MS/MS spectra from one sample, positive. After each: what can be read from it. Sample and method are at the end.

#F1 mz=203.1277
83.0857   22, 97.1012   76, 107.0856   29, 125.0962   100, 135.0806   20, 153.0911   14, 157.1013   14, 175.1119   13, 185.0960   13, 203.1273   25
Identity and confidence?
[M+H]+ of C10H18O4; a weak lead is COC(=O)CCCCCCCC(=O)O or something close to it. (p = 0.51). Retention 5.6 min.
Peak assignments: 203.1273 C10H19O4+ (precursor); 153.0911 C9H13O2+ (loss of CH6O2); 135.0806 C9H11O+ (loss of CH8O3); 125.0962 C8H13O+ (loss of C2H6O3); 107.0856 C8H11+ (loss of C2H8O4); 97.1012 C7H13+ (loss of C3H6O4); 83.0857 C6H11+ (loss of C4H8O4)
Possible structures for C10H18O4 [M+H]+ (probability): 0.49 COC(=O)CCCCCCCC(=O)O; 0.09 Sebacic acid, O=C(O)CCCCCCCCC(=O)O; 0.42 none of these

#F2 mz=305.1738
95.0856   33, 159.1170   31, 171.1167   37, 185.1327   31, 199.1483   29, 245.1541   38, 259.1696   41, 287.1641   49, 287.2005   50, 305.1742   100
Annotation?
Tentative composition C18H25O4+. This scan alone may not settle the call. (p = 0.85). Retention 5.6 min.
Peak assignments: 305.1742 C18H25O4+ (precursor); 287.1641 C18H23O3+ (loss of H2O); 259.1696 C17H23O2+ (loss of CH2O2); 245.1541 C16H21O2+ (loss of C2H4O2); 199.1483 C15H19+ (loss of C3H6O4); 185.1327 C14H17+ (loss of C4H8O4); 171.1167 C13H15+ (loss of C5H10O4); 159.1170 C12H15+ (loss of C6H10O4); 95.0856 C7H11+

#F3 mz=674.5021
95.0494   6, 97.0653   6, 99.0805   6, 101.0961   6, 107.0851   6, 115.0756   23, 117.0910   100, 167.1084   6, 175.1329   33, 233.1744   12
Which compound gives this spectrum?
Likely PPG (11), CC(O)COC(C)COC(C)COC(C)COC(C)COC(C)COC(C)COC(C)COC(C)COC(C)COC(C)CO (C33H68O12, [M+NH4]+). Class: Organooxygen compounds. (p = 0.70). Retention 5.6 min.
Peak assignments: 233.1744 C12H25O4+; 175.1329 C9H19O3+; 117.0910 C6H13O2+; 115.0756 C6H11O2+; 107.0851 C8H11+; 101.0961 C6H13O+; 99.0805 C6H11O+; 97.0653 C6H9O+; 95.0494 C6H7O+
Possible structures for C33H68O12 [M+NH4]+ (probability): 0.70 PPG (11), CC(O)COC(C)COC(C)COC(C)COC(C)COC(C)COC(C)COC(C)COC(C)COC(C)COC(C)CO; 0.30 none of these

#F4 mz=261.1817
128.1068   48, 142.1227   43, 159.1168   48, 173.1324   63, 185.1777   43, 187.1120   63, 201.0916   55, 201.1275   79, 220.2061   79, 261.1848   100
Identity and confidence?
Fragments with one fitting formula: 142.1227 C8H16NO+. Retention 5.6 min.

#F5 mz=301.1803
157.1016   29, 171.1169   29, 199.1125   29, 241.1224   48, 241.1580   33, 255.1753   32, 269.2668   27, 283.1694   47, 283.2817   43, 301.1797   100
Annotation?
Tentative composition C19H25O3+. This scan alone may not settle the call. (p = 0.89). Retention 5.7 min.
Peak assignments: 301.1797 C19H25O3+ (precursor); 283.1694 C19H23O2+ (loss of H2O); 255.1753 C18H23O+ (loss of CH2O2); 241.1580 C17H21O+ (loss of C2H4O2); 241.1224 C16H17O2+ (loss of C3H8O); 199.1125 C14H15O+ (loss of C5H10O2); 171.1169 C13H15+ (loss of C6H10O3); 157.1016 C12H13+ (loss of C7H12O3)

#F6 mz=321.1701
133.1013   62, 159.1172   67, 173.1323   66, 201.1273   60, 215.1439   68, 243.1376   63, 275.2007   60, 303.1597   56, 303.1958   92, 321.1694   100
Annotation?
C18H25O5+; most likely C18H24O5 as [M+H]+. No structure assigned. (p = 0.87). Retention 5.7 min.
Peak assignments: 321.1694 C18H25O5+ (precursor); 303.1597 C18H23O4+ (loss of H2O); 243.1376 C16H19O2+ (loss of C2H6O3); 215.1439 C15H19O+ (loss of C3H6O4); 201.1273 C14H17O+ (loss of C4H8O4); 173.1323 C13H17+ (loss of C5H8O5); 159.1172 C12H15+ (loss of C6H10O5); 133.1013 C10H13+ (loss of C8H12O5)

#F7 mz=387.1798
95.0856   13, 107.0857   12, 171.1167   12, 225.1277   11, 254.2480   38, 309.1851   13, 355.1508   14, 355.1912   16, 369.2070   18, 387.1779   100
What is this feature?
Tentative composition C22H27O6+. (p = 0.80). Retention 5.7 min.
Peak assignments: 387.1779 C22H27O6+ (precursor); 309.1851 C21H25O2+ (loss of CH2O4); 225.1277 C16H17O+ (loss of C6H10O5); 171.1167 C13H15+; 107.0857 C8H11+; 95.0856 C7H11+

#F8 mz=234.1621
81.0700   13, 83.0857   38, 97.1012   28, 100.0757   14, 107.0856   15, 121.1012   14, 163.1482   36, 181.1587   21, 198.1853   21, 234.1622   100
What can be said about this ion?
[M+H]+ of C12H24ClNO; a weak lead is 12-chlorododecanamide, NC(=O)CCCCCCCCCCCCl or something close to it. (p = 0.68). Retention 5.7 min.
Peak assignments: 234.1622 C12H25ClNO+ (precursor); 198.1853 C12H24NO+ (loss of HCl); 121.1012 C9H13+ (loss of C3H12ClNO); 107.0856 C8H11+ (loss of C4H14ClNO); 100.0757 C5H10NO+ (loss of C7H15Cl); 97.1012 C7H13+ (loss of C5H12ClNO); 83.0857 C6H11+ (loss of C6H14ClNO); 81.0700 C6H9+ (loss of C6H16ClNO)
Possible structures for C12H24ClNO [M+H]+ (probability): 0.68 12-chlorododecanamide, NC(=O)CCCCCCCCCCCCl; 0.32 none of these

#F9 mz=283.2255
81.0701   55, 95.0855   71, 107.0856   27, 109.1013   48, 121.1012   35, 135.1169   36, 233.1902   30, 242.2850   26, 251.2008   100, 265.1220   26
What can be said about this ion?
Tentatively the lipid FA 16:2;O methyl ester (C17H30O3, [M+H]+). (p = 0.78). Retention 5.7 min.
Peak assignments: 251.2008 C16H27O2+ (loss of CH4O); 233.1902 C16H25O+ (loss of CH6O2); 135.1169 C10H15+ (loss of C7H16O3); 121.1012 C9H13+ (loss of C8H18O3); 109.1013 C8H13+ (loss of C9H18O3); 107.0856 C8H11+ (loss of C9H20O3); 95.0855 C7H11+ (loss of C10H20O3); 81.0701 C6H9+

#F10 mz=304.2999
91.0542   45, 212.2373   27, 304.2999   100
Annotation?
[M]+ of C21H38N: Benzododecinium, CCCCCCCCCCCC[N+](C)(C)Cc1ccccc1, or an isomer much like it. Class: Benzene and substituted derivatives. (p = 0.97). Retention 5.8 min.
Peak assignments: 304.2999 C21H38N+ (precursor); 212.2373 C14H30N+ (loss of C7H8); 91.0542 C7H7+
Possible structures for C21H38N [M]+ (probability): 0.97 Benzododecinium, CCCCCCCCCCCC[N+](C)(C)Cc1ccccc1; 0.03 none of these

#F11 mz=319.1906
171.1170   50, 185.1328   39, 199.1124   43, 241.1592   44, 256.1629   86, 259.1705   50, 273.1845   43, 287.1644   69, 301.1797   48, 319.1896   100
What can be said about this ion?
The ion is C19H27O4+. (p = 1.00). Retention 5.8 min.
Peak assignments: 319.1896 C19H27O4+ (precursor); 301.1797 C19H25O3+ (loss of H2O); 287.1644 C18H23O3+ (loss of CH4O); 273.1845 C18H25O2+ (loss of CH2O2); 259.1705 C17H23O2+ (loss of C2H4O2); 241.1592 C17H21O+ (loss of C2H6O3); 199.1124 C14H15O+ (loss of C5H12O3); 185.1328 C14H17+ (loss of C5H10O4); 171.1170 C13H15+ (loss of C6H12O4)

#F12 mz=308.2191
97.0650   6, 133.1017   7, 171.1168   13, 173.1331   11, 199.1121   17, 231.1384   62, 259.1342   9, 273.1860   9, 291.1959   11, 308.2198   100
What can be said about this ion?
The ion is C16H31NNaO3+. Another ion of the same compound would help confirm this. Retention 5.8 min.

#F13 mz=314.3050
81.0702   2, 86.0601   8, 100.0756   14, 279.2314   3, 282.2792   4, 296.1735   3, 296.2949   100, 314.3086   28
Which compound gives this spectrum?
Tentatively the lipid SPB 19:1;O2 (C19H39NO2, [M+H]+). (p = 0.57). Retention 5.8 min.
Peak assignments: 314.3086 C19H40NO2+ (precursor); 296.2949 C19H38NO+ (loss of H2O); 282.2792 C18H36NO+ (loss of CH4O); 100.0756 C5H10NO+; 86.0601 C4H8NO+

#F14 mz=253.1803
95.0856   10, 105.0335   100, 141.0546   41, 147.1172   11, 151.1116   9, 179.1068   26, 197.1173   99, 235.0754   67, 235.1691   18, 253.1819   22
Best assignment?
C15H25O3+; most likely C15H24O3 as [M+H]+. No structure assigned. (p = 0.83). Retention 5.8 min.
Peak assignments: 253.1819 C15H25O3+ (precursor); 235.1691 C15H23O2+ (loss of H2O); 197.1173 C11H17O3+ (loss of C4H8); 179.1068 C11H15O2+ (loss of C4H10O); 151.1116 C10H15O+ (loss of C5H10O2); 147.1172 C11H15+ (loss of C4H10O3); 141.0546 C7H9O3+ (loss of C8H16); 105.0335 C7H5O+ (loss of C8H20O2); 95.0856 C7H11+ (loss of C8H14O3)

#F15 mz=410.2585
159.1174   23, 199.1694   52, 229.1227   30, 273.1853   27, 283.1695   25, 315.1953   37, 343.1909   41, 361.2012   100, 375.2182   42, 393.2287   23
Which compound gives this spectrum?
Fragments with one fitting formula: 159.1174 C12H15+. Retention 5.8 min.

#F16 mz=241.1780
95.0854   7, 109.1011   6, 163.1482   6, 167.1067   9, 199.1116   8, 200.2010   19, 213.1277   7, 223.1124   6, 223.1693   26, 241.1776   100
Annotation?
Fragments with one fitting formula: 163.1482 C12H19+, 109.1011 C8H13+, 95.0854 C7H11+. Retention 5.8 min.

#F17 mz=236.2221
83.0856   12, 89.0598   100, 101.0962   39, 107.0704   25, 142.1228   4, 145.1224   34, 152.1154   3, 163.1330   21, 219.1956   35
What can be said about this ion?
Likely 1-[2-(2-butoxyethoxy)ethoxy]butane, CCCCOCCOCCOCCCC (C12H26O3, [M+NH4]+). Class: Organooxygen compounds. (p = 0.80). Retention 5.8 min.
Peak assignments: 219.1956 C12H27O3+ (loss of NH3); 163.1330 C8H19O3+ (*OCCOCCOCCCC); 107.0704 C4H11O3+ (loss of C8H19N); 101.0962 C6H13O+ (*CCOCCCC); 83.0856 C6H11+ (loss of C6H19NO3)
Possible structures for C12H26O3 [M+NH4]+ (probability): 0.80 1-[2-(2-butoxyethoxy)ethoxy]butane, CCCCOCCOCCOCCCC; 0.20 none of these

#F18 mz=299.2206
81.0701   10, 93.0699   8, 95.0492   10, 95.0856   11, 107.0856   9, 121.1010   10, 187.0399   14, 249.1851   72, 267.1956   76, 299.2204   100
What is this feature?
C17H31O4+; most likely C17H30O4 as [M+H]+. No structure assigned. (p = 0.95). Retention 5.8 min.
Peak assignments: 299.2204 C17H31O4+ (precursor); 267.1956 C16H27O3+ (loss of CH4O); 249.1851 C16H25O2+ (loss of CH6O2); 121.1010 C9H13+ (loss of C8H18O4); 107.0856 C8H11+ (loss of C9H20O4); 95.0856 C7H11+; 95.0492 C6H7O+; 93.0699 C7H9+; 81.0701 C6H9+

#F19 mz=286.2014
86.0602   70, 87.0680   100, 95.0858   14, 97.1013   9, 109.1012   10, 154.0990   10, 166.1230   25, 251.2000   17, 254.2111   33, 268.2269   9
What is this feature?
Tentative composition C15H28NO4+. (p = 0.53). Retention 5.8 min.
Peak assignments: 166.1230 C10H16NO+ (loss of C5H12O3); 109.1012 C8H13+ (loss of C7H15NO4); 97.1013 C7H13+ (loss of C8H15NO4); 95.0858 C7H11+ (loss of C8H17NO4); 86.0602 C4H8NO+

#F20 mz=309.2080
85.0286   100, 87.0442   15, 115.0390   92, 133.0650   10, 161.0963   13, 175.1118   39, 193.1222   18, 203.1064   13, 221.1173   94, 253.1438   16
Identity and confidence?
Tentative composition C18H29O4+. (p = 0.80). Retention 5.9 min.
Peak assignments: 253.1438 C14H21O4+ (loss of C4H8); 221.1173 C13H17O3+ (loss of C5H12O); 193.1222 C12H17O2+ (loss of C6H12O2); 175.1118 C12H15O+ (loss of C6H14O3); 161.0963 C11H13O+ (loss of C7H16O3); 133.0650 C9H9O+ (loss of C9H20O3); 115.0390 C5H7O3+ (loss of C13H22O); 87.0442 C4H7O2+; 85.0286 C4H5O2+

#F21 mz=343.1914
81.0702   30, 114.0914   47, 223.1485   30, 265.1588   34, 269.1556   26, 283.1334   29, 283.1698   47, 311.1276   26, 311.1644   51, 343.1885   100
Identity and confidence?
Tentative composition C21H27O4+. (p = 0.84). Retention 5.9 min.
Peak assignments: 343.1885 C21H27O4+ (precursor); 311.1644 C20H23O3+ (loss of CH4O); 283.1698 C19H23O2+ (loss of C2H4O2); 283.1334 C18H19O3+ (loss of C3H8O); 265.1588 C19H21O+ (loss of C2H6O3); 223.1485 C17H19+ (loss of C4H8O4); 81.0702 C6H9+

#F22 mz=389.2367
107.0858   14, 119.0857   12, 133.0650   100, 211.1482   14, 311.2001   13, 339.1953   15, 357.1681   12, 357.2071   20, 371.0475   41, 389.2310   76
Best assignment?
Fragments with one fitting formula: 119.0857 C9H11+, 107.0858 C8H11+. Retention 5.9 min.

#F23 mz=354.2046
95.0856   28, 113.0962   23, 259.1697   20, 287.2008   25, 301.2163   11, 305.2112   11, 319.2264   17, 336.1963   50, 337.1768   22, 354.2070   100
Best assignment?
Tentative composition C22H28NO3+. This scan alone may not settle the call. (p = 0.81). Retention 5.9 min.
Peak assignments: 354.2070 C22H28NO3+ (precursor); 336.1963 C22H26NO2+ (loss of H2O); 287.2008 C19H27O2+ (loss of C3HNO); 259.1697 C17H23O2+ (loss of C5H5NO); 113.0962 C7H13O+; 95.0856 C7H11+

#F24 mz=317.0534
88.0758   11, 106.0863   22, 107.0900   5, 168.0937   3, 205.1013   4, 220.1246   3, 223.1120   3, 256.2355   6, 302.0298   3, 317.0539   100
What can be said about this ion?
Fragments with one fitting formula: 106.0863 C4H12NO2+, 88.0758 C4H10NO+. Retention 6.0 min.

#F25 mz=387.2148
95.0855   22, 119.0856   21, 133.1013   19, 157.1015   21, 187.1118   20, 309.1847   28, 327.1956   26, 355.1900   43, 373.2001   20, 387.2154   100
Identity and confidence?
Tentative composition C23H31O5+. This scan alone may not settle the call. (p = 0.80). Retention 6.0 min.
Peak assignments: 387.2154 C23H31O5+ (precursor); 373.2001 C22H29O5+ (loss of CH2); 355.1900 C22H27O4+ (loss of CH4O); 327.1956 C21H27O3+ (loss of C2H4O2); 309.1847 C21H25O2+ (loss of C2H6O3); 187.1118 C13H15O+; 157.1015 C12H13+; 133.1013 C10H13+; 119.0856 C9H11+; 95.0855 C7H11+

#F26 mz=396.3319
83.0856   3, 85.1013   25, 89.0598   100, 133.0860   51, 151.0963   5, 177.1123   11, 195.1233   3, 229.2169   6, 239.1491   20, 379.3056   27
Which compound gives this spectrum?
[M+NH4]+ of C20H42O6; a weak lead is 2-[2-[2-[2-(2-decoxyethoxy)ethoxy]ethoxy]ethoxy]ethanol, CCCCCCCCCCOCCOCCOCCOCCOCCO or something close to it. Class: Organooxygen compounds. (p = 0.51). Retention 6.0 min.
Peak assignments: 379.3056 C20H43O6+ (loss of NH3); 239.1491 C10H23O6+ (loss of C10H23N); 177.1123 C8H17O4+; 151.0963 C6H15O4+; 133.0860 C6H13O3+; 89.0598 C4H9O2+; 85.1013 C6H13+
Possible structures for C20H42O6 [M+NH4]+ (probability): 0.51 2-[2-[2-[2-(2-decoxyethoxy)ethoxy]ethoxy]ethoxy]ethanol, CCCCCCCCCCOCCOCCOCCOCCOCCO; 0.06 CCCCC(C)CCCCOCCOCCOCCOCCOCCO; 0.05 CCCCCCC(C)CCOCCOCCOCCOCCOCCO; 0.04 CC(C)CCCCCCCOCCOCCOCCOCCOCCO; 0.04 CCCCCC(C)CCCOCCOCCOCCOCCOCCO; 0.30 none of these

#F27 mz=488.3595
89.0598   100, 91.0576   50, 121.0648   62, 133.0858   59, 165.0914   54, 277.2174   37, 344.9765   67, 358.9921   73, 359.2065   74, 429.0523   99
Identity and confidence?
Likely CC(C)(C)CC(C)(C)c1ccc(OCCOCCOCCOCCOCCOCCO)cc1 (C26H46O7, [M+NH4]+). Class: Benzene and substituted derivatives. This scan alone may not settle the call. (p = 0.71). Retention 6.0 min.
Peak assignments: 359.2065 C18H31O7+ (*c1ccc(OCCOCCOCCOCCOCCOCCO)cc1); 165.0914 C10H13O2+; 121.0648 C8H9O+
Possible structures for C26H46O7 [M+NH4]+ (probability): 0.71 CC(C)(C)CC(C)(C)c1ccc(OCCOCCOCCOCCOCCOCCO)cc1; 0.29 none of these

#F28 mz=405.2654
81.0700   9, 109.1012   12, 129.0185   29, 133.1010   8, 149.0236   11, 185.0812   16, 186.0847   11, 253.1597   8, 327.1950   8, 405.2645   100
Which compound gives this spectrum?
The ion is C24H37O5+. This scan alone may not settle the call. (p = 0.92). Retention 6.0 min.
Peak assignments: 405.2645 C24H37O5+ (precursor); 327.1950 C21H27O3+ (loss of C3H10O2); 185.0812 C9H13O4+; 149.0236 C8H5O3+; 133.1010 C10H13+; 129.0185 C5H5O4+; 109.1012 C8H13+; 81.0700 C6H9+

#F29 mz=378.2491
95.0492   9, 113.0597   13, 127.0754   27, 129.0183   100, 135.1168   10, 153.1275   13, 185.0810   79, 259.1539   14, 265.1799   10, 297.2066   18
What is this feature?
[M+NH4]+ of C18H32O7; a weak lead is Tributyl citrate, CCCCOC(=O)CC(O)(CC(=O)OCCCC)C(=O)OCCCC or something close to it. (p = 0.66). Retention 6.0 min.
Peak assignments: 297.2066 C17H29O4+ (loss of CH7NO3); 265.1799 C16H25O3+ (loss of C2H11NO4); 259.1539 C13H23O5+ (loss of C5H13NO2); 185.0810 C9H13O4+ (loss of C9H23NO3); 153.1275 C10H17O+; 135.1168 C10H15+; 129.0183 C5H5O4+; 127.0754 C7H11O2+; 113.0597 C6H9O2+; 95.0492 C6H7O+

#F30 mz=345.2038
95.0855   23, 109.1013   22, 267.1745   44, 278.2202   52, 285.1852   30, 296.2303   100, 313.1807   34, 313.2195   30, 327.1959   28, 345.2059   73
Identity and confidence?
Tentative composition C21H29O4+. This scan alone may not settle the call. (p = 0.90). Retention 6.0 min.
Peak assignments: 345.2059 C21H29O4+ (precursor); 327.1959 C21H27O3+ (loss of H2O); 313.1807 C20H25O3+ (loss of CH4O); 285.1852 C19H25O2+ (loss of C2H4O2); 267.1745 C19H23O+ (loss of C2H6O3); 109.1013 C8H13+; 95.0855 C7H11+

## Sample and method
Source given for the study: environmental samples
Acquired on: Q Exactive
Method: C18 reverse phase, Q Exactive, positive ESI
Extract: solid phase extraction (PPL), methanol
Material: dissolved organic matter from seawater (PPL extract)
Study: Lab ETNP 2017 and 2018
Keywords: DOM, marine metabolomes
MassIVE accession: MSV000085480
